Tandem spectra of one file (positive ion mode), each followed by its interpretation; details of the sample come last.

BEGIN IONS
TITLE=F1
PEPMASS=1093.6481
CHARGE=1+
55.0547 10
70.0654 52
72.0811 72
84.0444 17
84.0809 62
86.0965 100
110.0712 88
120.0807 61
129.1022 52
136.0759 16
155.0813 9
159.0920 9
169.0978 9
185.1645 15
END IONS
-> Likely the lipid PC 18:1 (C26H50NO8P, [2M+Na]+). This ion alone may not settle the call. It comes off at 299 s.
Peaks: 185.1645 = C10H21N2O+ | 169.0978 = C8H13N2O2+ | 159.0920 = C10H11N2+ | 155.0813 = C7H11N2O2+ | 136.0759 = C8H10NO+ | 129.1022 = C6H13N2O+ | 120.0807 = C8H10N+ | 86.0965 = C5H12N+ | 84.0809 = C5H10N+ | 84.0444 = C4H6NO+ | 72.0811 = C4H10N+ | 70.0654 = C4H8N+ | 55.0547 = C4H7+

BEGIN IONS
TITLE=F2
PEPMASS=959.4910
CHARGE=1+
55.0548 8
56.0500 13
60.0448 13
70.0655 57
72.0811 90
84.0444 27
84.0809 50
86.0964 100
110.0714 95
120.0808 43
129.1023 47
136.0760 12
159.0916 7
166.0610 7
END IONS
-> Low-mass fragments fit 159.0916 C10H11N2+, 136.0760 C8H10NO+, 129.1023 C6H13N2O+, 120.0808 C8H10N+, 110.0714 C5H8N3+, 86.0964 C5H12N+, 84.0809 C5H10N+, 84.0444 C4H6NO+, 72.0811 C4H10N+, 70.0655 C4H8N+, 60.0448 C2H6NO+, 56.0500 C3H6N+, 55.0548 C4H7+. It comes off at 308 s.

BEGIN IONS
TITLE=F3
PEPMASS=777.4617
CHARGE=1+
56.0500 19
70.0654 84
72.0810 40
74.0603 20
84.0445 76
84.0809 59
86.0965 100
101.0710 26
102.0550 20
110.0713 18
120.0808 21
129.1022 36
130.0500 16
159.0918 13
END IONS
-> Low-mass fragments fit 159.0918 C10H11N2+, 130.0500 C5H8NO3+, 129.1022 C6H13N2O+, 120.0808 C8H10N+, 110.0713 C5H8N3+, 102.0550 C4H8NO2+, 101.0710 C4H9N2O+, 86.0965 C5H12N+, 84.0809 C5H10N+, 84.0445 C4H6NO+, 74.0603 C3H8NO+, 72.0810 C4H10N+, 70.0654 C4H8N+, 56.0500 C3H6N+. It comes off at 313 s.

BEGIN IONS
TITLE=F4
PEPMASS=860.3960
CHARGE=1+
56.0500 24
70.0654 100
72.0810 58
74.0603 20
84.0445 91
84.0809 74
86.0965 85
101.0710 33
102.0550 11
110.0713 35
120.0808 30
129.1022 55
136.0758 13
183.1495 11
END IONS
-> Low-mass fragments fit 136.0758 C8H10NO+, 129.1022 C6H13N2O+, 120.0808 C8H10N+, 110.0713 C5H8N3+, 102.0550 C4H8NO2+, 101.0710 C4H9N2O+, 86.0965 C5H12N+, 84.0809 C5H10N+, 84.0445 C4H6NO+, 74.0603 C3H8NO+, 72.0810 C4H10N+, 70.0654 C4H8N+, 56.0500 C3H6N+. It comes off at 313 s.

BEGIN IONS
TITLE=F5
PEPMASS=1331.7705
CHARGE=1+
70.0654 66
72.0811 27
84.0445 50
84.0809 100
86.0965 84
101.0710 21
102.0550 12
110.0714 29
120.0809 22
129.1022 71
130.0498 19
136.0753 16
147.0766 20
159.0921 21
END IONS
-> Low-mass fragments fit 159.0921 C10H11N2+, 147.0766 C5H11N2O3+, 130.0498 C5H8NO3+, 129.1022 C6H13N2O+, 120.0809 C8H10N+, 110.0714 C5H8N3+, 102.0550 C4H8NO2+, 101.0710 C4H9N2O+, 86.0965 C5H12N+, 84.0809 C5H10N+, 84.0445 C4H6NO+, 72.0811 C4H10N+, 70.0654 C4H8N+. It comes off at 314 s.

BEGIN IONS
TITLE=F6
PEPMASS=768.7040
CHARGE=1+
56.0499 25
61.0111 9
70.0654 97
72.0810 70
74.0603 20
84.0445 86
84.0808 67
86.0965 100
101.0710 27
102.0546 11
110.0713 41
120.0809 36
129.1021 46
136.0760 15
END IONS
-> Low-mass fragments fit 136.0760 C8H10NO+, 129.1021 C6H13N2O+, 120.0809 C8H10N+, 110.0713 C5H8N3+, 102.0546 C4H8NO2+, 101.0710 C4H9N2O+, 86.0965 C5H12N+, 84.0808 C5H10N+, 84.0445 C4H6NO+, 74.0603 C3H8NO+, 72.0810 C4H10N+, 70.0654 C4H8N+, 56.0499 C3H6N+. It comes off at 315 s.

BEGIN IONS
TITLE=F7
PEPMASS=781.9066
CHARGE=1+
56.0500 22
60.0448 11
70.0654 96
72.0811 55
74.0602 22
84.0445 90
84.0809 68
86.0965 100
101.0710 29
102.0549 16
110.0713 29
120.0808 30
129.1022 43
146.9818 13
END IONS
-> Low-mass fragments fit 129.1022 C6H13N2O+, 120.0808 C8H10N+, 110.0713 C5H8N3+, 102.0549 C4H8NO2+, 101.0710 C4H9N2O+, 86.0965 C5H12N+, 84.0809 C5H10N+, 84.0445 C4H6NO+, 74.0602 C3H8NO+, 72.0811 C4H10N+, 70.0654 C4H8N+, 60.0448 C2H6NO+, 56.0500 C3H6N+. It comes off at 316 s.

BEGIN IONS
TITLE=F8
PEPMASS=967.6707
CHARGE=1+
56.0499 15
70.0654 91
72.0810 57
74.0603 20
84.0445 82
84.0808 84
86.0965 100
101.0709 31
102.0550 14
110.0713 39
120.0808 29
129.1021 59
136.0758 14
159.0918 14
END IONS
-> Low-mass fragments fit 159.0918 C10H11N2+, 136.0758 C8H10NO+, 129.1021 C6H13N2O+, 120.0808 C8H10N+, 110.0713 C5H8N3+, 102.0550 C4H8NO2+, 101.0709 C4H9N2O+, 86.0965 C5H12N+, 84.0808 C5H10N+, 84.0445 C4H6NO+, 74.0603 C3H8NO+, 72.0810 C4H10N+, 70.0654 C4H8N+, 56.0499 C3H6N+. It comes off at 318 s.

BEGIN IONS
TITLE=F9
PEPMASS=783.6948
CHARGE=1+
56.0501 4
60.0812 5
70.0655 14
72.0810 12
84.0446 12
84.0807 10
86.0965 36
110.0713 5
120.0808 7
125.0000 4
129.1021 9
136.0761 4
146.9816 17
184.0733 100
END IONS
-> Low-mass fragments fit 129.1021 C6H13N2O+, 120.0808 C8H10N+, 110.0713 C5H8N3+, 86.0965 C5H12N+, 84.0807 C5H10N+, 84.0446 C4H6NO+, 72.0810 C4H10N+, 70.0655 C4H8N+. It comes off at 336 s.

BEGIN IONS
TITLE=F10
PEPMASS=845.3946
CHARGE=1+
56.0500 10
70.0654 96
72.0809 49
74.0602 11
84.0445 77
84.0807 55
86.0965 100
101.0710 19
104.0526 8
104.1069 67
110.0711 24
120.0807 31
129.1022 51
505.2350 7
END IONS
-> Low-mass fragments fit 129.1022 C6H13N2O+, 120.0807 C8H10N+, 110.0711 C5H8N3+, 104.1069 C5H14NO+, 101.0710 C4H9N2O+, 86.0965 C5H12N+, 84.0807 C5H10N+, 84.0445 C4H6NO+, 74.0602 C3H8NO+, 72.0809 C4H10N+, 70.0654 C4H8N+, 56.0500 C3H6N+. It comes off at 346 s.

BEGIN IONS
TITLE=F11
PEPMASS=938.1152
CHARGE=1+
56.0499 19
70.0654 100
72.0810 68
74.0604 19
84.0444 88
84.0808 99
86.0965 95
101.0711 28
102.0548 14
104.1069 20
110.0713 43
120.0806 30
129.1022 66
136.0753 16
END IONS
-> Low-mass fragments fit 129.1022 C6H13N2O+, 120.0806 C8H10N+, 110.0713 C5H8N3+, 104.1069 C5H14NO+, 102.0548 C4H8NO2+, 101.0711 C4H9N2O+, 86.0965 C5H12N+, 84.0808 C5H10N+, 84.0444 C4H6NO+, 74.0604 C3H8NO+, 72.0810 C4H10N+, 70.0654 C4H8N+, 56.0499 C3H6N+. It comes off at 348 s.

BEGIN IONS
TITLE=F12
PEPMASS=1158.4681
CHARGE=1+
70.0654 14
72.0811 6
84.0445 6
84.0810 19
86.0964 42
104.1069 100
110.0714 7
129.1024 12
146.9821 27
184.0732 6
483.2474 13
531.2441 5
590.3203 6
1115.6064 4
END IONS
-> Low-mass fragments fit 129.1024 C6H13N2O+, 110.0714 C5H8N3+, 104.1069 C5H14NO+, 86.0964 C5H12N+, 84.0810 C5H10N+, 84.0445 C4H6NO+, 72.0811 C4H10N+, 70.0654 C4H8N+. It comes off at 361 s.

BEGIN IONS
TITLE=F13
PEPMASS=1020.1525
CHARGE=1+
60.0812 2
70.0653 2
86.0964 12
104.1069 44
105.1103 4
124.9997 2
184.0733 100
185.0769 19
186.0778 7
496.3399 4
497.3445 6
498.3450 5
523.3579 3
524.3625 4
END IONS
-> Low-mass fragments fit 104.1069 C5H14NO+, 86.0964 C5H12N+. It comes off at 378 s.

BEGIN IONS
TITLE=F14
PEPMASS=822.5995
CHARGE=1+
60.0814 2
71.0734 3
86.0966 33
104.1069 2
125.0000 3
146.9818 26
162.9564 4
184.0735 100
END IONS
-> Tentative composition C47H85NO8P+. It comes off at 441 s.
Peaks: 184.0735 = C5H15NO4P+ | 86.0966 = C5H12N+

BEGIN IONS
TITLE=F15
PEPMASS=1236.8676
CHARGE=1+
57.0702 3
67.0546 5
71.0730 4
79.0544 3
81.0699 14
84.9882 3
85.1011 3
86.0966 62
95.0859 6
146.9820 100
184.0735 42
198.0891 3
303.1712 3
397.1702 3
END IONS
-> Low-mass fragments fit 95.0859 C7H11+, 86.0966 C5H12N+, 81.0699 C6H9+. It comes off at 512 s.

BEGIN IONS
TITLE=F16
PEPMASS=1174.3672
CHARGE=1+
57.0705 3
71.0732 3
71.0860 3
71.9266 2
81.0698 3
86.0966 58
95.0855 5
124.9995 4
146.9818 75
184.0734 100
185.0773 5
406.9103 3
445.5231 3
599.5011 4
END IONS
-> Low-mass fragments fit 95.0855 C7H11+, 86.0966 C5H12N+. It comes off at 515 s.

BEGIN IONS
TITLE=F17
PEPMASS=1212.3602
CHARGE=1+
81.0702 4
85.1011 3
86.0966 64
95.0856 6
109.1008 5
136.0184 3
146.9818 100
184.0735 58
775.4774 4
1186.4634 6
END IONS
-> Low-mass fragments fit 95.0856 C7H11+, 86.0966 C5H12N+. It comes off at 541 s.
